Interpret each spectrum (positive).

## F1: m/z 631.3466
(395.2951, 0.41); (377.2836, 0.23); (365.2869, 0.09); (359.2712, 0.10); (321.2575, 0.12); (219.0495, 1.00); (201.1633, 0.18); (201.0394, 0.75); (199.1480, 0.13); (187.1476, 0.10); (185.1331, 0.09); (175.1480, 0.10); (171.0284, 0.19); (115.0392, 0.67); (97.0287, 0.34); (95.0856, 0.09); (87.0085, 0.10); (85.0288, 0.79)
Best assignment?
Best ion formula, uncertain: C33H52NaO10+. Another ion of the same compound would help confirm this. (p = 0.77). tR 301 s.
Peaks:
  395.2951 C27H39O2+
  321.2575 C24H33+
  219.0495 C8H11O7+
  201.1633 C15H21+
  199.1480 C15H19+
  185.1331 C14H17+
  175.1480 C13H19+
  171.0284 C7H7O5+
  115.0392 C5H7O3+
  97.0287 C5H5O2+
  95.0856 C7H11+
  87.0085 C3H3O3+
  85.0288 C4H5O2+

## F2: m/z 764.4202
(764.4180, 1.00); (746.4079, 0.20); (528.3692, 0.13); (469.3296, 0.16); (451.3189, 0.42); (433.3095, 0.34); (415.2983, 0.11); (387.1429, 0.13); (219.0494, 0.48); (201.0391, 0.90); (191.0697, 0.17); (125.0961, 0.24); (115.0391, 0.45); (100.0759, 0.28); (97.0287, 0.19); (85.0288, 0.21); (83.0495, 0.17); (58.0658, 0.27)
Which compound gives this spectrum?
Best ion formula, uncertain: C40H62NO13+. Another ion of the same compound would help confirm this. (p = 0.80). tR 306 s.
Peaks:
  764.4180 C40H62NO13+ precursor
  746.4079 C40H60NO12+
  528.3692 C32H50NO5+
  469.3296 C30H45O4+
  451.3189 C30H43O3+
  433.3095 C30H41O2+
  415.2983 C30H39O+
  387.1429 C21H23O7+
  219.0494 C8H11O7+
  191.0697 C11H11O3+
  125.0961 C8H13O+
  115.0391 C5H7O3+
  97.0287 C5H5O2+
  85.0288 C4H5O2+
  83.0495 C5H7O+

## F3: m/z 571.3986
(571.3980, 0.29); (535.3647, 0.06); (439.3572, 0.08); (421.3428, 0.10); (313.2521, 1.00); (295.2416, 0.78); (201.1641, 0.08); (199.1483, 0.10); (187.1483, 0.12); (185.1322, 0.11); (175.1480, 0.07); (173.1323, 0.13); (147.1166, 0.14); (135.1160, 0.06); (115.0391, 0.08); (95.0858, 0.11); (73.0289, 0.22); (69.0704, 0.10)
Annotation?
Best ion formula, uncertain: C35H55O6+. (p = 0.88). tR 319 s.
Peaks:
  571.3980 C35H55O6+ precursor
  439.3572 C30H47O2+
  313.2521 C22H33O+
  295.2416 C22H31+
  201.1641 C15H21+
  199.1483 C15H19+
  185.1322 C14H17+
  175.1480 C13H19+
  173.1323 C13H17+
  147.1166 C11H15+
  135.1160 C10H15+
  115.0391 C5H7O3+
  95.0858 C7H11+
  73.0289 C3H5O2+
  69.0704 C5H9+

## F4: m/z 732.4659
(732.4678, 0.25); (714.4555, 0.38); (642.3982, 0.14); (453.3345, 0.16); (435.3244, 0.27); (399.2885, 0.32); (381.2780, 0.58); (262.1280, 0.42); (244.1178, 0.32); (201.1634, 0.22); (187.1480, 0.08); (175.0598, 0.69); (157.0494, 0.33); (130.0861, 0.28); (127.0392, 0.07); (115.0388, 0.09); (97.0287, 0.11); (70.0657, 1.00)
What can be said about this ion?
Neutral losses: H2O to 714.4555. Candidate ion formulas, none certain: C34H71NO13P+, score 0.66; C41H66NO10+, score 0.26. The first would be C34H70NO13P as [M+H]+. If C34H71NO13P+: fragment formulas: 714.4555 C34H69NO12P+, 642.3982 C30H61NO11P+, 453.3345 C23H50O6P+, 435.3244 C23H48O5P+, 262.1280 C11H20NO6+, 244.1178 C11H18NO5+, 201.1634 C15H21+, 175.0598 C7H11O5+, 157.0494 C7H9O4+, 130.0861 C6H12NO2+, 127.0392 C6H7O3+, 115.0388 C5H7O3+, 97.0287 C5H5O2+, 70.0657 C4H8N+. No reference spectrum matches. tR 321 s.

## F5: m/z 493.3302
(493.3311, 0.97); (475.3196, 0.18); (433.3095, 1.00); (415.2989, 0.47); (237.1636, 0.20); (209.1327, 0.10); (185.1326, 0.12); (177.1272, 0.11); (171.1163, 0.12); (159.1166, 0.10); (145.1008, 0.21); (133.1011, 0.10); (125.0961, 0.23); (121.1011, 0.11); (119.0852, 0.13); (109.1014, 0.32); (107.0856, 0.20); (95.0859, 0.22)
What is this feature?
Best ion formula, uncertain: C32H45O4+. (p = 0.82). tR 321 s.
Peaks:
  493.3311 C32H45O4+ precursor
  475.3196 C32H43O3+
  433.3095 C30H41O2+
  415.2989 C30H39O+
  237.1636 C18H21+
  209.1327 C16H17+
  185.1326 C14H17+
  177.1272 C12H17O+
  171.1163 C13H15+
  145.1008 C11H13+
  133.1011 C10H13+
  125.0961 C8H13O+
  119.0852 C9H11+
  109.1014 C8H13+
  107.0856 C8H11+
  95.0859 C7H11+

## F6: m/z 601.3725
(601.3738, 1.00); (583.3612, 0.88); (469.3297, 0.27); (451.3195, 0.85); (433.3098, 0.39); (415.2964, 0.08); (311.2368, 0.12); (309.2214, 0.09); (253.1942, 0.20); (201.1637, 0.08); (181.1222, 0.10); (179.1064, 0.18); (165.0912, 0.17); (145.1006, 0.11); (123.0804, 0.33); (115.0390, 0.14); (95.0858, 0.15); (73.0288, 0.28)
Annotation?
Best ion formula, uncertain: C35H53O8+. (p = 0.80). tR 324 s.
Peaks:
  601.3738 C35H53O8+ precursor
  583.3612 C35H51O7+
  469.3297 C30H45O4+
  451.3195 C30H43O3+
  433.3098 C30H41O2+
  311.2368 C22H31O+
  309.2214 C22H29O+
  253.1942 C19H25+
  201.1637 C15H21+
  181.1222 C11H17O2+
  179.1064 C11H15O2+
  165.0912 C10H13O2+
  145.1006 C11H13+
  123.0804 C8H11O+
  115.0390 C5H7O3+
  95.0858 C7H11+
  73.0288 C3H5O2+

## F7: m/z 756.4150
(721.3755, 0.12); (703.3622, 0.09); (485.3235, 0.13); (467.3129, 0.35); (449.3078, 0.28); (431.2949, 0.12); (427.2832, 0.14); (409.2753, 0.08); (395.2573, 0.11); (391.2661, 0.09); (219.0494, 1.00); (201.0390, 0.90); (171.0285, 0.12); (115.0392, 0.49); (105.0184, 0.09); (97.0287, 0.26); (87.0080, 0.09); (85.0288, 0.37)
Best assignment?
Best ion formula, uncertain: C38H62NO14+. (p = 0.64). tR 332 s.
Peaks:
  427.2832 C27H39O4+
  409.2753 C27H37O3+
  395.2573 C26H35O3+
  219.0494 C8H11O7+
  171.0285 C7H7O5+
  115.0392 C5H7O3+
  105.0184 C3H5O4+
  97.0287 C5H5O2+
  87.0080 C3H3O3+
  85.0288 C4H5O2+

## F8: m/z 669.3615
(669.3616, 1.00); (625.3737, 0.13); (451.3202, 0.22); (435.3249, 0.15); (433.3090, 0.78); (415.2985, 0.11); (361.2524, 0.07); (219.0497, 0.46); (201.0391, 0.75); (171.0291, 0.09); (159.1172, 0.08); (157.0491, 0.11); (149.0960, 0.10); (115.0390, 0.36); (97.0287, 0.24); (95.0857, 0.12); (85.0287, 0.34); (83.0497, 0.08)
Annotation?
Best ion formula, uncertain: C36H54NaO10+. Another ion of the same compound would help confirm this. (p = 0.78). tR 335 s.
Peaks:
  669.3616 C36H54NaO10+ precursor
  625.3737 C35H54NaO8+
  219.0497 C8H11O7+
  171.0291 C7H7O5+
  157.0491 C7H9O4+
  149.0960 C10H13O+
  115.0390 C5H7O3+
  97.0287 C5H5O2+
  95.0857 C7H11+
  85.0287 C4H5O2+
  83.0497 C5H7O+

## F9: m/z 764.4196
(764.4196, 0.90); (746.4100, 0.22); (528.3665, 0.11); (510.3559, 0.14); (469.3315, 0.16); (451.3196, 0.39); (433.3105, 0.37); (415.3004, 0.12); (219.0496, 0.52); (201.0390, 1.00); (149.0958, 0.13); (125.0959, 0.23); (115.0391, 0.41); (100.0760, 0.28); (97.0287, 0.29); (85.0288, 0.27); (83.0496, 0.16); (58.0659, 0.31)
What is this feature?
Neutral losses: H2O to 746.4100. Fragments with one fitting formula: 115.0391 C5H7O3+, 100.0760 C5H10NO+, 97.0287 C5H5O2+, 85.0288 C4H5O2+, 83.0496 C5H7O+, 58.0659 C3H8N+. No confident formula. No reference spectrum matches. tR 336 s.

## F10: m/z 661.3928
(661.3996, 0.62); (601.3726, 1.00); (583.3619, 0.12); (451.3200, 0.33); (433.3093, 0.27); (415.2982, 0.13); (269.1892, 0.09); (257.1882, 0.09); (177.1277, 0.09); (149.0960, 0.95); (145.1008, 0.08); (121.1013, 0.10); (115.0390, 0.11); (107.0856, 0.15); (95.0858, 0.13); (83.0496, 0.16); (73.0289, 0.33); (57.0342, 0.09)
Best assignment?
Neutral losses: C2H4O2 to 601.3726. Fragments with one fitting formula: 145.1008 C11H13+, 115.0390 C5H7O3+, 107.0856 C8H11+, 95.0858 C7H11+, 83.0496 C5H7O+, 73.0289 C3H5O2+, 57.0342 C3H5O+. Candidate ion formulas, none certain: C37H57O10+, score 0.32; C35H58NaO10+, score 0.09. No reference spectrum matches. tR 337 s.

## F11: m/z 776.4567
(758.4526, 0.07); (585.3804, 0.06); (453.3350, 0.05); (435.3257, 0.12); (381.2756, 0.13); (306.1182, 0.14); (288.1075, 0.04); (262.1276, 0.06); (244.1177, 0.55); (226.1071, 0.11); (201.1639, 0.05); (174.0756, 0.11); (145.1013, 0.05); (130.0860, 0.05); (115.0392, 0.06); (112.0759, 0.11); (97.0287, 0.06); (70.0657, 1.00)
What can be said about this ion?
Fragments with one fitting formula: 115.0392 C5H7O3+, 112.0759 C6H10NO+, 97.0287 C5H5O2+, 70.0657 C4H8N+. Possible markers: 70.0657 (proline immonium). No confident formula. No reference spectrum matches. tR 337 s.

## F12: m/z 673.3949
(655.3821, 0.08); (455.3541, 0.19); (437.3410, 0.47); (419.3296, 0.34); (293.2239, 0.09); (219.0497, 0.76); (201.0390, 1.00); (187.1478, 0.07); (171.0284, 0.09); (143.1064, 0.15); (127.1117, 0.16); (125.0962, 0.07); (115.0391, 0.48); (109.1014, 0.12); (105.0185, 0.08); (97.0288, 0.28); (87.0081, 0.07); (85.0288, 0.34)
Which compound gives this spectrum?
Best ion formula, uncertain: C38H57O10+. (p = 0.81). tR 341 s.
Peaks:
  655.3821 C38H55O9+
  455.3541 C30H47O3+
  437.3410 C30H45O2+
  419.3296 C30H43O+
  219.0497 C8H11O7+
  171.0284 C7H7O5+
  143.1064 C8H15O2+
  127.1117 C8H15O+
  125.0962 C8H13O+
  115.0391 C5H7O3+
  109.1014 C8H13+
  105.0185 C3H5O4+
  97.0288 C5H5O2+
  87.0081 C3H3O3+
  85.0288 C4H5O2+

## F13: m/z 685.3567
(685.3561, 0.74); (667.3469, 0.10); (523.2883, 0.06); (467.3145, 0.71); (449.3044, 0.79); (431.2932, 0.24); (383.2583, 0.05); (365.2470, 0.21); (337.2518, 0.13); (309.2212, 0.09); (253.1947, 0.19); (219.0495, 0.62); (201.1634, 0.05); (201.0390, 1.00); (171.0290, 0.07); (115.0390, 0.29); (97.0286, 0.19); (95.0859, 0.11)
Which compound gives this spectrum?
Best ion formula, uncertain: C36H54NaO11+. This scan alone may not settle the call. (p = 0.64). tR 344 s.
Peaks:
  685.3561 C36H54NaO11+ precursor
  667.3469 C36H52NaO10+
  383.2583 C25H35O3+
  309.2212 C22H29O+
  253.1947 C19H25+
  219.0495 C8H11O7+
  201.1634 C15H21+
  171.0290 C7H7O5+
  115.0390 C5H7O3+
  97.0286 C5H5O2+
  95.0859 C7H11+

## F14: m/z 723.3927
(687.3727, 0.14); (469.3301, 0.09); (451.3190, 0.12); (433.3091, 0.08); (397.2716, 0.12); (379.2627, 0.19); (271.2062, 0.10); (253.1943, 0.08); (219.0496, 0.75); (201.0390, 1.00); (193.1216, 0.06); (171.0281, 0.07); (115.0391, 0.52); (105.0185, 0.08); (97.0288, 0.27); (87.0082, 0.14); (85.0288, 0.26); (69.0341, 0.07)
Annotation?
C38H59O13+; most likely C38H58O13 as [M+H]+. No structure assigned. (p = 0.86). tR 347 s.
Peaks:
  687.3727 C38H55O11+
  469.3301 C30H45O4+
  451.3190 C30H43O3+
  433.3091 C30H41O2+
  379.2627 C26H35O2+
  271.2062 C19H27O+
  253.1943 C19H25+
  219.0496 C8H11O7+
  193.1216 C12H17O2+
  171.0281 C7H7O5+
  115.0391 C5H7O3+
  105.0185 C3H5O4+
  97.0288 C5H5O2+
  87.0082 C3H3O3+
  85.0288 C4H5O2+
  69.0341 C4H5O+

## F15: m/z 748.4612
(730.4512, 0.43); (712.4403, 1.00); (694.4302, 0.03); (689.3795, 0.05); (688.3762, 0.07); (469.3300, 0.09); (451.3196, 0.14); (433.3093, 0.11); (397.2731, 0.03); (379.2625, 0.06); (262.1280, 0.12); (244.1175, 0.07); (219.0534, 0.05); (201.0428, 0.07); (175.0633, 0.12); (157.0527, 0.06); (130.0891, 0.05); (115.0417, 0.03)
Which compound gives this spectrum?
C41H66NO11+; most likely C41H65NO11 as [M+H]+. No structure assigned. (p = 0.71). tR 353 s.
Peaks:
  730.4512 C41H64NO10+
  712.4403 C41H62NO9+
  469.3300 C30H45O4+
  451.3196 C30H43O3+
  433.3093 C30H41O2+
  379.2625 C26H35O2+
  262.1280 C11H20NO6+
  244.1175 C11H18NO5+
  175.0633 C10H9NO2+•

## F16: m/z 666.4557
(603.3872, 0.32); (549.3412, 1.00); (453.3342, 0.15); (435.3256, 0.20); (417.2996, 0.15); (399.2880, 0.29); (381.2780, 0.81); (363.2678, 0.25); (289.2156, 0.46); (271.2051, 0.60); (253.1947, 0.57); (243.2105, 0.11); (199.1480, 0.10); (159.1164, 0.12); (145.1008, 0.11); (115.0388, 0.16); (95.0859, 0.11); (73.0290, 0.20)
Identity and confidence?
C37H64NO9+; most likely C37H60O9 as [M+NH4]+. No structure assigned. (p = 0.84). tR 359 s.
Peaks:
  603.3872 C35H55O8+
  549.3412 C31H49O8+
  417.2996 C26H41O4+
  399.2880 C26H39O3+
  363.2678 C26H35O+
  289.2156 C19H29O2+
  271.2051 C19H27O+
  253.1947 C19H25+
  243.2105 C18H27+
  199.1480 C15H19+
  145.1008 C11H13+
  115.0388 C5H7O3+
  95.0859 C7H11+
  73.0290 C3H5O2+

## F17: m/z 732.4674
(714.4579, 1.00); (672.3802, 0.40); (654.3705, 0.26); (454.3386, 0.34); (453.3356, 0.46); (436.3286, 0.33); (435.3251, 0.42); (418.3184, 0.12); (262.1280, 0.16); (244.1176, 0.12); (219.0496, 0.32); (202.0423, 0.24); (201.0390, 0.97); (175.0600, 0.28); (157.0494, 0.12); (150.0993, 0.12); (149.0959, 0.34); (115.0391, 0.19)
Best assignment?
Best ion formula, uncertain: C41H66NO10+. (p = 0.58). tR 363 s.
Peaks:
  714.4579 C41H64NO9+
  454.3386 C22H48NO8+
  453.3356 C30H45O3+
  436.3286 C22H46NO7+
  435.3251 C30H43O2+
  418.3184 C22H44NO6+
  262.1280 C11H20NO6+
  244.1176 C11H18NO5+
  219.0496 C8H11O7+
  175.0600 C7H11O5+
  157.0494 C7H9O4+
  149.0959 C10H13O+
  115.0391 C5H7O3+

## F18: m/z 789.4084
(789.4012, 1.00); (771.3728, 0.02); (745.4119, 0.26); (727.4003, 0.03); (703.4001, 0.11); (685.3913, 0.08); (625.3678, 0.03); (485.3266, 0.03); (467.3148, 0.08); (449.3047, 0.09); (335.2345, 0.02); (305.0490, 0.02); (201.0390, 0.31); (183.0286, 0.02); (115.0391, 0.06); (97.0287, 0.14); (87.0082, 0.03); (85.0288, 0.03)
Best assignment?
Fragments with one fitting formula: 115.0391 C5H7O3+, 97.0287 C5H5O2+, 87.0082 C3H3O3+, 85.0288 C4H5O2+. No confident formula. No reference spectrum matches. tR 365 s.

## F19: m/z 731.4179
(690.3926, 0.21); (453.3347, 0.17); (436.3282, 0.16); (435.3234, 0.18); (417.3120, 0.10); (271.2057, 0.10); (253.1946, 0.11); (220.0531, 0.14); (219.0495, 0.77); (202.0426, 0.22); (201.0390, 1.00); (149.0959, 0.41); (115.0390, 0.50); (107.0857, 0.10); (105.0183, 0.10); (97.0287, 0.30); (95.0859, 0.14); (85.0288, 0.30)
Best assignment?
Fragments with one fitting formula: 115.0390 C5H7O3+, 107.0857 C8H11+, 105.0183 C3H5O4+, 97.0287 C5H5O2+, 95.0859 C7H11+, 85.0288 C4H5O2+. No confident formula. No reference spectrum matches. tR 377 s.

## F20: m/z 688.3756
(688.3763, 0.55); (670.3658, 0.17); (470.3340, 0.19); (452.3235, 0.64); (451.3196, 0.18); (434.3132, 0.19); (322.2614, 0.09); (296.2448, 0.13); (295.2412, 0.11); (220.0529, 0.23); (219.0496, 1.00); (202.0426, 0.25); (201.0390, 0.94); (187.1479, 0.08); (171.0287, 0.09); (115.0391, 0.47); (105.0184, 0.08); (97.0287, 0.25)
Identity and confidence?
Best ion formula, uncertain: C38H55O11+. The selected precursor is its M+1 isotope peak. (p = 0.72). tR 378 s.

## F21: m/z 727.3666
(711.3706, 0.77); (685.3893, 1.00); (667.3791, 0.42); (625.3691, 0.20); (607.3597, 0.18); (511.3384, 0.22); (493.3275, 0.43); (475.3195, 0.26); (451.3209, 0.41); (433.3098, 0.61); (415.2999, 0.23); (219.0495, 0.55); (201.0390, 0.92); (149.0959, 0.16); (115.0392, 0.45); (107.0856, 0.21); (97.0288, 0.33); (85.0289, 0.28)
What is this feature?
Best ion formula, uncertain: C38H56NaO12+. Another ion of the same compound would help confirm this. (p = 0.75). tR 387 s.
Peaks:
  625.3691 C35H54NaO8+
  607.3597 C35H52NaO7+
  511.3384 C30H48NaO5+
  493.3275 C30H46NaO4+
  415.2999 C30H39O+
  219.0495 C8H11O7+
  149.0959 C10H13O+
  115.0392 C5H7O3+
  107.0856 C8H11+
  97.0288 C5H5O2+
  85.0289 C4H5O2+

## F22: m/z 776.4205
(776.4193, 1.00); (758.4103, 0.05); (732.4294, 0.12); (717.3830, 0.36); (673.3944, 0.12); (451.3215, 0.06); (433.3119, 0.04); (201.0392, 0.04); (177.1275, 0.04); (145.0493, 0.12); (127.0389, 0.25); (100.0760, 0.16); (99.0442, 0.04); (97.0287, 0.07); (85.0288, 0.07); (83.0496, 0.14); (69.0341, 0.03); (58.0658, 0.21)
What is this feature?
Best ion formula, uncertain: C39H63NNaO13+. Another ion of the same compound would help confirm this. (p = 0.70). tR 394 s.
Peaks:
  776.4193 C39H63NNaO13+ precursor
  758.4103 C39H61NNaO12+
  732.4294 C38H63NNaO11+
  451.3215 C30H43O3+
  433.3119 C30H41O2+
  177.1275 C12H17O+
  145.0493 C6H9O4+
  127.0389 C6H7O3+
  100.0760 C5H10NO+
  99.0442 C5H7O2+
  97.0287 C5H5O2+
  85.0288 C4H5O2+
  83.0496 C5H7O+
  69.0341 C4H5O+
  58.0658 C3H8N+

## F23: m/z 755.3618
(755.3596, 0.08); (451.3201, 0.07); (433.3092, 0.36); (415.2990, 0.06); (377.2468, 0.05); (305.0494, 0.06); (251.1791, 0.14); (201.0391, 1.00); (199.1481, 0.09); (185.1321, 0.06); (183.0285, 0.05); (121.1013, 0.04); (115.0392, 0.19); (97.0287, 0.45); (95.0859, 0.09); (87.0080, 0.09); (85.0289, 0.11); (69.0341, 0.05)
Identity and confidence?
Fragments with one fitting formula: 115.0392 C5H7O3+, 97.0287 C5H5O2+, 95.0859 C7H11+, 87.0080 C3H3O3+, 85.0289 C4H5O2+, 69.0341 C4H5O+. Candidate ion formulas, none certain: C41H55O13+, score 0.37; C34H60O16P+, score 0.27. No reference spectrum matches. tR 397 s.

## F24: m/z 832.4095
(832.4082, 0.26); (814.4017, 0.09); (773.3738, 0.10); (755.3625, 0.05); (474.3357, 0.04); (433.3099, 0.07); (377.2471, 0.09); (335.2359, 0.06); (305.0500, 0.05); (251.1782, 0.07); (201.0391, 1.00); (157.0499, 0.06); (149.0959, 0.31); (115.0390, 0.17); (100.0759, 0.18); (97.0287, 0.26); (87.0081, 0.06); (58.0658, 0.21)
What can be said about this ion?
Best ion formula, uncertain: C43H62NO15+. (p = 0.67). tR 398 s.
Peaks:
  832.4082 C43H62NO15+ precursor
  814.4017 C43H60NO14+
  773.3738 C41H57O14+
  755.3625 C41H55O13+
  474.3357 C32H44NO2+
  433.3099 C30H41O2+
  377.2471 C26H33O2+
  335.2359 C24H31O+
  305.0500 C11H13O10+
  157.0499 C7H9O4+
  149.0959 C10H13O+
  115.0390 C5H7O3+
  100.0759 C5H10NO+
  97.0287 C5H5O2+
  87.0081 C3H3O3+
  58.0658 C3H8N+

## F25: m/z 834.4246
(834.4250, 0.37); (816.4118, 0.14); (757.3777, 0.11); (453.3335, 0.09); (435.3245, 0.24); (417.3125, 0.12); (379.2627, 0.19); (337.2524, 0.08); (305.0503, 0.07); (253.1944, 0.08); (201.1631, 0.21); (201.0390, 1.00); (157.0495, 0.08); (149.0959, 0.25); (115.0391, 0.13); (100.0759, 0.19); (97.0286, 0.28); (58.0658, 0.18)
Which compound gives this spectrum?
Best ion formula, uncertain: C41H65NNaO15+. Another ion of the same compound would help confirm this. (p = 0.73). tR 400 s.
Peaks:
  834.4250 C41H65NNaO15+ precursor
  816.4118 C41H63NNaO14+
  453.3335 C28H46NaO3+
  417.3125 C28H42NaO+
  337.2524 C24H33O+
  305.0503 C11H13O10+
  253.1944 C19H25+
  201.1631 C15H21+
  157.0495 C7H9O4+
  149.0959 C10H13O+
  115.0391 C5H7O3+
  100.0759 C5H10NO+
  97.0286 C5H5O2+
  58.0658 C3H8N+

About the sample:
Organism: Actaea racemosa
Mass spectrometer: Orbitrap Fusion
Material: flower
Setting: botanical garden, adult live plants
Study: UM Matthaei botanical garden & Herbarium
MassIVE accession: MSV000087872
